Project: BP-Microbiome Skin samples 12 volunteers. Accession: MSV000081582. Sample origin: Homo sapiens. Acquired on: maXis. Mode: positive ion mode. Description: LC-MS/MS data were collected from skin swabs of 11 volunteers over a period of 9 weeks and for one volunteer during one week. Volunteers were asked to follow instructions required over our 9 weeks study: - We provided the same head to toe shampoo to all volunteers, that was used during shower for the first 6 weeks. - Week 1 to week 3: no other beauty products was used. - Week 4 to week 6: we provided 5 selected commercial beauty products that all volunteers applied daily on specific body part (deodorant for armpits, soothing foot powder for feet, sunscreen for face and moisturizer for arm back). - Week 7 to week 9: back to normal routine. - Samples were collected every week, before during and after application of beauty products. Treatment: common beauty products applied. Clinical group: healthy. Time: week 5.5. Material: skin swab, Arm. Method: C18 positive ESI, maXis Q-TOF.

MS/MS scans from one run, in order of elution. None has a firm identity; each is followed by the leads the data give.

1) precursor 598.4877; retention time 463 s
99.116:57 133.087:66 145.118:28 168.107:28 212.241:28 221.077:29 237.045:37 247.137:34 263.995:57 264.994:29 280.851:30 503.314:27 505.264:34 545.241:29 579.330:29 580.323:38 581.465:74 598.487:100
Tentative composition C31H68NO9+. This scan alone may not settle the call. Some main peaks are unassigned, so the spectrum may be mixed.

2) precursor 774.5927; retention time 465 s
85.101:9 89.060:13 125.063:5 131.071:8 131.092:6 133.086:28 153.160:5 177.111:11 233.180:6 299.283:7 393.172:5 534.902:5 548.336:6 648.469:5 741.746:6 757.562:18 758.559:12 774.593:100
Tentative composition C39H84NO13+.
Assigned peaks: 85.101: C6H13+; 89.060: C4H9O2+; 131.071: C6H11O3+; 133.086: C6H13O3+; 177.111: C8H17O4+; 757.562: C39H81O13+ (loss of NH3); 758.559: C38H80NO13+ (loss of CH4); 774.593: precursor

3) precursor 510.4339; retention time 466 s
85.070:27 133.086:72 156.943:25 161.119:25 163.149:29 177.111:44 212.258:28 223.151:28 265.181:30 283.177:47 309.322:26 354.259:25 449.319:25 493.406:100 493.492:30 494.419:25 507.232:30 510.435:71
Tentative composition C27H60NO7+. This scan alone may not settle the call.

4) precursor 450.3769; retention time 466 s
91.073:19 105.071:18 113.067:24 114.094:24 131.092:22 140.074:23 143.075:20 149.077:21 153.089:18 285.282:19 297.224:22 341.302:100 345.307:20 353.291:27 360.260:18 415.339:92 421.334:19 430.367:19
Tentative composition C24H52NO6+. Some main peaks are unassigned, so the spectrum may be mixed.

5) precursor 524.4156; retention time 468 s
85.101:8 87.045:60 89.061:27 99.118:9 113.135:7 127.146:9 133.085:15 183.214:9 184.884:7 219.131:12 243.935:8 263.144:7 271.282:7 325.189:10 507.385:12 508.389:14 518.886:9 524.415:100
Tentative composition C27H58NO8+. The call may need more than this one scan.

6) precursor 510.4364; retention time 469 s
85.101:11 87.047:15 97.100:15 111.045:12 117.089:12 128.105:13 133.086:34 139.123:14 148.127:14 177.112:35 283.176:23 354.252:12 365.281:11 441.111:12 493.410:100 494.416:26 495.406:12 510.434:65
Tentatively CCCCCCCCCCCCCCCOCCOCCOCCOCCOCCOCCO or a related isomer (C27H56O7, [M+NH4]+). Class: Organooxygen compounds. This scan alone may not settle the call.
Structure candidates for C27H56O7 [M+NH4]+, most likely first: CCCCCCCCCCCCCCCOCCOCCOCCOCCOCCOCCO, p=0.58; other, p=0.42
Assigned peaks: 85.101: C6H13+; 97.100: C7H13+; 111.045: C6H7O2+; 283.176: C12H27O7+; 493.410: C27H57O7+ (loss of NH3); 510.434: precursor

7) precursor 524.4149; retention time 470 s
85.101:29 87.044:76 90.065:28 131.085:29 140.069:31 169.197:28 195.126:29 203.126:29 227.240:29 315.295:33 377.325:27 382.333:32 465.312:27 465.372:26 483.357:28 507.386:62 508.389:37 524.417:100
Precursor loses NH3 to 507.386. By mass alone: 87.044 C4H7O2+, 85.101 C6H13+.

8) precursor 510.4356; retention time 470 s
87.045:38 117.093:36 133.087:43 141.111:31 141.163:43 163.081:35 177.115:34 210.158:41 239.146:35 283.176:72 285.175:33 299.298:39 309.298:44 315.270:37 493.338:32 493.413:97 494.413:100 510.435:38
The ion is C27H60NO7+. This scan alone may not settle the call.
